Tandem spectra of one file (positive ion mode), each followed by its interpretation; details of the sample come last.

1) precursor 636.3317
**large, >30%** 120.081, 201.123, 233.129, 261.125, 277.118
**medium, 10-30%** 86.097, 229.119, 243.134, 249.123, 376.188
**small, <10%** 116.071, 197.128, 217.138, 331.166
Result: Small ions: 120.081 C8H10N+, 116.071 C5H10NO2+, 86.097 C5H12N+. Commonly read as 120.081 (phenylalanine immonium), 86.097 (leucine or isoleucine immonium), though other structures fit. Elutes at 190 s.

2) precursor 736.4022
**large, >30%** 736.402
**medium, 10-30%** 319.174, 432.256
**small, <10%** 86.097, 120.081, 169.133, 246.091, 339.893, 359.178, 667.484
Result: Small ions: 120.081 C8H10N+, 86.097 C5H12N+. Commonly read as 120.081 (phenylalanine immonium), 86.097 (leucine or isoleucine immonium), though other structures fit. Elutes at 206 s.

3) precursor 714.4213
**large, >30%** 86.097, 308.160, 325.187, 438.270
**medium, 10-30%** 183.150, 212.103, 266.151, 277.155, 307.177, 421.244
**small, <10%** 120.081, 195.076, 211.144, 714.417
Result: Small ions: 120.081 C8H10N+, 86.097 C5H12N+. Commonly read as 86.097 (leucine or isoleucine immonium), though other structures fit. Elutes at 206 s.

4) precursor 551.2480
**large, >30%** 438.164, 533.237 [C27H34N4NaO6+], 551.248 [precursor]
**medium, 10-30%** 251.137 [C11H20N2NaO3+], 305.090, 323.101, 341.114, 420.154 [C21H23N3NaO5+]
**small, <10%** 138.053 [C5H9NNaO2+], 154.084 [C6H13NNaO2+], 157.029, 295.105, 505.239
Result: C27H36N4NaO7+; most likely C27H36N4O7 as [M+Na]+. No structure assigned. (p = 0.86). Elutes at 206 s.

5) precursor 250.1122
**large, >30%** 182.050 [C6H8N5S+], 250.112 [precursor]
**medium, 10-30%** 194.050 [C7H8N5S+]
**small, <10%** 134.046 [C5H4N5+]
Result: Tentatively N-(3-methylbut-2-enyl)-2-methylsulfanyl-7H-purin-6-amine, CSc1nc(NCC=C(C)C)c2[nH]cnc2n1 (C11H15N5S, [M+H]+). (p = 0.61). Elutes at 213 s.
Possible structures for C11H15N5S [M+H]+ (probability): N-(3-methylbut-2-enyl)-2-methylsulfanyl-7H-purin-6-amine, CSc1nc(NCC=C(C)C)c2[nH]cnc2n1 61%; something else 39%

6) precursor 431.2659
**large, >30%** 159.092 [C10H11N2+], 170.060 [C11H8NO+], 255.149 [C16H19N2O+], 272.176 [C16H22N3O+]
**medium, 10-30%** 86.097 [C5H12N+], 130.065 [C9H8N+], 132.081 [C9H10N+], 144.081 [C10H10N+], 187.087 [C11H11N2O+], 200.144 [C14H18N+], 227.155 [C15H19N2+], 300.170 [C17H22N3O2+], 414.240 [C23H32N3O4+]
**small, <10%** 245.186 [C12H25N2O3+]
Result: Tentatively CCC(C)C(NC(=O)C(N)Cc1c[nH]c2ccccc12)C(=O)NC(CC(C)C)C(=O)O or a related isomer (C23H34N4O4, [M+H]+). (p = 0.53). Elutes at 216 s.
Possible structures for C23H34N4O4 [M+H]+ (probability): CCC(C)C(NC(=O)C(N)Cc1c[nH]c2ccccc12)C(=O)NC(CC(C)C)C(=O)O 13%; CCC(C)C(NC(=O)C(CC(C)C)NC(=O)C(N)Cc1c[nH]c2ccccc12)C(=O)O 11%; CCC(C)C(NC(=O)C(NC(=O)C(N)Cc1c[nH]c2ccccc12)C(C)CC)C(=O)O 9%; CC(C)CC(NC(=O)C(CC(C)C)NC(=O)C(N)Cc1c[nH]c2ccccc12)C(=O)O 9%; something else 58%

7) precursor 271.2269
**large, >30%** 271.227 [precursor]
**medium, 10-30%** 81.070 [C6H9+], 83.086 [C6H11+], 85.101 [C6H13+], 95.086 [C7H11+], 97.101 [C7H13+], 109.101 [C8H13+], 123.117 [C9H15+]
**small, <10%** 89.060, 111.117 [C8H15+], 137.133 [C10H17+], 179.180 [C13H23+], 215.201 [C13H27O2+], 230.249
Result: Tentatively the lipid MG 13:0 (C16H32O4, [M+H-H2O]+). (p = 0.56). Elutes at 263 s.

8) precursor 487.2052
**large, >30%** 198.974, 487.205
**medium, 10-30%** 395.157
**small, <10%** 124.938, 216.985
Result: Formula candidates: C23H32N2NaO8+ (score 0.20, explains 81%). Elutes at 266 s.

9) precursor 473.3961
**large, >30%** 473.395 [precursor]
**medium, 10-30%** 116.071 [C5H10NO2+], 158.081 [C7H12NO3+]
**small, <10%** 81.070 [C6H9+], 83.086 [C6H11+], 88.076 [C4H10NO+], 95.086 [C7H11+], 109.101 [C8H13+], 112.076 [C6H10NO+], 114.055 [C5H8NO2+], 123.117 [C9H15+], 378.301 [C23H40NO3+], 396.310 [C23H42NO4+], 414.321 [C23H44NO5+]
Result: Ion formula probably C26H53N2O5+. (p = 0.69). Elutes at 271 s.

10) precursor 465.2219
**large, >30%** 176.993 [C3H7NaO5P+], 195.003 [C3H9NaO6P+], 271.227 [C16H31O3+], 465.223 [precursor]
**medium, 10-30%** 373.176, 447.211 [C19H37NaO8P+]
**small, <10%** 97.101 [C7H13+], 123.117 [C9H15+], 269.039 [C6H15NaO8P+], 311.220 [C16H32NaO4+], 391.187
Result: C19H39NaO9P+; most likely C19H39O9P as [M+Na]+. No structure assigned. (p = 0.99). Elutes at 273 s.

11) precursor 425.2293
**large, >30%** 155.010 [C3H8O5P+], 271.226 [C16H31O3+]
**medium, 10-30%** 98.984 [H4O4P+]
**small, <10%** 81.070 [C6H9+], 83.086 [C6H11+], 95.086 [C7H11+], 97.101 [C7H13+], 100.047, 109.101 [C8H13+], 123.117 [C9H15+], 128.005, 341.169, 342.746, 407.220 [C19H36O7P+]
Result: Ion formula probably C19H38O8P+. Likely class: Glycerophospholipids. (p = 0.87). Elutes at 273 s.

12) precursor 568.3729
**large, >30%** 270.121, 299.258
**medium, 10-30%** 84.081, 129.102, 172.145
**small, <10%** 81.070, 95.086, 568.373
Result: Small ions: 129.102 C6H13N2O+, 95.086 C7H11+, 84.081 C5H10N+. Elutes at 275 s.

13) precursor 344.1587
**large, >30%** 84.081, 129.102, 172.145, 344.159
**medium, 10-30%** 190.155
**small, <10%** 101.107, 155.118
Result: Formula candidates: C16H21F3N3O2+ (score 0.60, explains 97%); C18H22N3O4+ (score 0.30, explains 94%); C16H23N3NaO4+ (score 0.08, explains 97%). The first would be C16H20F3N3O2 as [M+H]+. Assuming C16H21F3N3O2+: main product ions: 190.155 C8H20N3O2+, 172.145 C8H18N3O+, 155.118 C8H15N2O+, 129.102 C6H13N2O+, 101.107 C5H13N2+, 84.081 C5H10N+. Elutes at 275 s.

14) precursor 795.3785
**large, >30%** 98.984 [H4O4P+], 109.029 [C6H5O2+], 127.039 [C6H7O3+], 155.010 [C3H8O5P+], 173.021 [C3H10O6P+], 183.006 [C4H8O6P+], 299.053 [C9H16O9P+], 299.258 [C18H35O3+]
**medium, 10-30%** 145.049 [C6H9O4+], 225.016 [C6H10O7P+], 263.031 [C9H12O7P+], 281.042 [C9H14O8P+], 317.063 [C9H18O10P+], 443.095
Result: Ion formula probably C33H64O19P+. (p = 0.54). Elutes at 276 s.

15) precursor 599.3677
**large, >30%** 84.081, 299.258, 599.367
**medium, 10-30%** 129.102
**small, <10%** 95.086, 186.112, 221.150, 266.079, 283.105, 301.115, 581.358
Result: Formula candidates: C34H51N2O7+ (score 0.54, explains 100%); C29H51N4O9+ (score 0.31, explains 97%); C32H52N2NaO7+ (score 0.09, explains 100%). Assuming C34H51N2O7+: assigned ions: 581.358 C34H49N2O6+, 299.258 C18H35O3+, 221.150 C9H21N2O4+, 186.112 C9H16NO3+, 129.102 C6H13N2O+, 95.086 C7H11+, 84.081 C5H10N+. Elutes at 279 s.

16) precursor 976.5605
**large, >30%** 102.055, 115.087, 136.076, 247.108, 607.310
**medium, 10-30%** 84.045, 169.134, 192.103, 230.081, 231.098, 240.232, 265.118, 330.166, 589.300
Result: Small ions: 169.134 C9H17N2O+, 136.076 C8H10NO+, 115.087 C5H11N2O+, 102.055 C4H8NO2+, 84.045 C4H6NO+. Commonly read as 136.076 (tyrosine immonium), 84.045 (glutamate or glutamine fragment), though other structures fit. Elutes at 280 s.

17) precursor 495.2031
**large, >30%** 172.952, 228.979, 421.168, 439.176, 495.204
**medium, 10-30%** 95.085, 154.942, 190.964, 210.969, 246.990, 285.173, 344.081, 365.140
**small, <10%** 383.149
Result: Small ions: 95.085 C7H11+. Elutes at 284 s.

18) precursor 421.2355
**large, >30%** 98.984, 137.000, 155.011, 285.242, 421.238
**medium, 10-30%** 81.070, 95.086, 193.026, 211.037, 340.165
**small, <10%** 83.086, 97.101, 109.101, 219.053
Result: Formula candidates: C20H38O7P+ (score 0.55, explains 91%). The first would be C20H37O7P as [M+H]+. Assuming C20H38O7P+: fragments: 285.242 C17H33O3+, 211.037 C6H12O6P+, 193.026 C6H10O5P+, 155.011 C3H8O5P+, 137.000 C3H6O4P+, 109.101 C8H13+, 98.984 H4O4P+, 97.101 C7H13+, 95.086 C7H11+, 83.086 C6H11+, 81.070 C6H9+. Elutes at 285 s.

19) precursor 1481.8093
**large, >30%** 115.087 [C5H11N2O+], 136.076 [C8H10NO+], 226.119 [C10H16N3O3+]
**medium, 10-30%** 84.044 [C4H6NO+], 102.055 [C4H8NO2+]
**small, <10%** 101.071 [C4H9N2O+], 213.087, 237.123 [C12H17N2O3+], 247.109 [C13H15N2O3+], 260.139 [C14H18N3O2+], 268.263 [C17H34NO+], 389.185, 398.291, 506.259
Result: Ion formula probably C72H113N12O21+. This ion alone may not settle the call. (p = 0.90). Elutes at 287 s.

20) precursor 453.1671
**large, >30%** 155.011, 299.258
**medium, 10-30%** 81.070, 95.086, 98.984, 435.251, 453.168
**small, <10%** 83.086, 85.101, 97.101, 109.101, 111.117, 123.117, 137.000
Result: Small ions: 123.117 C9H15+, 109.101 C8H13+, 97.101 C7H13+, 95.086 C7H11+, 85.101 C6H13+, 83.086 C6H11+, 81.070 C6H9+. Elutes at 289 s.

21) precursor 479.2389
**large, >30%** 176.993 [C3H7NaO5P+], 195.003 [C3H9NaO6P+], 285.242 [C17H33O3+], 438.197, 479.238 [precursor]
**medium, 10-30%** 387.190 [C17H33NaO6P+], 437.194 [C17H35NaO9P+], 461.228 [C20H39NaO8P+]
**small, <10%** 81.070 [C6H9+], 95.086 [C7H11+], 269.039 [C6H15NaO8P+], 405.202 [C17H35NaO7P+]
Result: Likely the lipid LPG 14:0 (C20H41O9P, [M+Na]+). (p = 0.87). Elutes at 289 s.

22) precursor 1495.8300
**large, >30%** 115.087 [C5H11N2O+], 136.076 [C8H10NO+], 226.119 [C10H16N3O3+]
**medium, 10-30%** 84.045 [C4H6NO+], 101.071 [C4H9N2O+], 102.055 [C4H8NO2+], 141.102 [C7H13N2O+], 198.124 [C9H16N3O2+], 247.108 [C13H15N2O3+], 268.263 [C17H34NO+]
**small, <10%** 192.102 [C11H14NO2+], 231.097 [C9H15N2O5+], 237.124 [C12H17N2O3+], 302.134 [C12H20N3O6+]
Result: Ion formula probably C73H115N12O21+. This ion alone may not settle the call. (p = 0.52). Elutes at 290 s.

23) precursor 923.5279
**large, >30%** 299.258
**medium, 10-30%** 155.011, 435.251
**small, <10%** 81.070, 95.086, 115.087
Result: Small ions: 115.087 C5H11N2O+, 95.086 C7H11+. Elutes at 291 s.

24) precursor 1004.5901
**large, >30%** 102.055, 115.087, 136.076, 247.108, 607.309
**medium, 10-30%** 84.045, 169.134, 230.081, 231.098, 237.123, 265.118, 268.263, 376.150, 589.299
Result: Small ions: 115.087 C5H11N2O+, 102.055 C4H8NO2+, 84.045 C4H6NO+. Commonly read as 84.045 (glutamate or glutamine fragment), though other structures fit. Elutes at 294 s.

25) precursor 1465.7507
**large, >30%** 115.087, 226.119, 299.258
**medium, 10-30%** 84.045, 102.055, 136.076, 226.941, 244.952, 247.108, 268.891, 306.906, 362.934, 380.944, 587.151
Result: Small ions: 136.076 C8H10NO+, 115.087 C5H11N2O+, 102.055 C4H8NO2+, 84.045 C4H6NO+. Commonly read as 136.076 (tyrosine immonium), 84.045 (glutamate or glutamine fragment), though other structures fit. Elutes at 295 s.

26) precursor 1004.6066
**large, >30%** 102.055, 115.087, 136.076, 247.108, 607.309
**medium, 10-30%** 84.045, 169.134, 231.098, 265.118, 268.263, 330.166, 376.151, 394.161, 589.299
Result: Small ions: 115.087 C5H11N2O+, 102.055 C4H8NO2+, 84.045 C4H6NO+. Commonly read as 84.045 (glutamate or glutamine fragment), though other structures fit. Elutes at 295 s.

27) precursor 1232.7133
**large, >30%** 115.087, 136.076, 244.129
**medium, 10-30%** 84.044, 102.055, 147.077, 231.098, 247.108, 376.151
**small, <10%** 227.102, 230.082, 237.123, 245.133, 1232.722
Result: Small ions: 147.077 C5H11N2O3+, 115.087 C5H11N2O+, 102.055 C4H8NO2+, 84.044 C4H6NO+. Elutes at 297 s.

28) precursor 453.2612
**large, >30%** 155.010 [C3H8O5P+], 299.258 [C18H35O3+]
**medium, 10-30%** 95.086 [C7H11+], 98.984 [H4O4P+], 435.251 [C21H40O7P+]
**small, <10%** 81.070 [C6H9+], 83.086 [C6H11+], 85.101 [C6H13+], 97.101 [C7H13+], 109.101 [C8H13+], 111.117 [C8H15+], 137.000 [C3H6O4P+]
Result: Ion formula probably C21H42O8P+. (p = 0.70). Elutes at 297 s.

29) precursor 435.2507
**large, >30%** 98.984 [H4O4P+], 137.000 [C3H6O4P+], 155.010 [C3H8O5P+], 299.258 [C18H35O3+], 435.251 [precursor]
**medium, 10-30%** 81.070 [C6H9+], 95.086 [C7H11+], 109.101 [C8H13+], 193.026 [C6H10O5P+], 211.037 [C6H12O6P+]
**small, <10%** 83.086 [C6H11+], 85.101 [C6H13+], 97.101 [C7H13+], 123.117 [C9H15+]
Result: Tentatively the lipid LPG 15:0 (C21H43O9P, [M+H-2H2O]+). (p = 0.62). Elutes at 297 s.

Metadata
Species: Bacillus subtilis
Instrument: Q-Exactive
Run details: genotype: surfactin (srf) knockout
Dataset: SystemWide MS course MZmine-GNPS tutorial Test Data
Tags: Metabolomics, MZmine, GNPS, test data
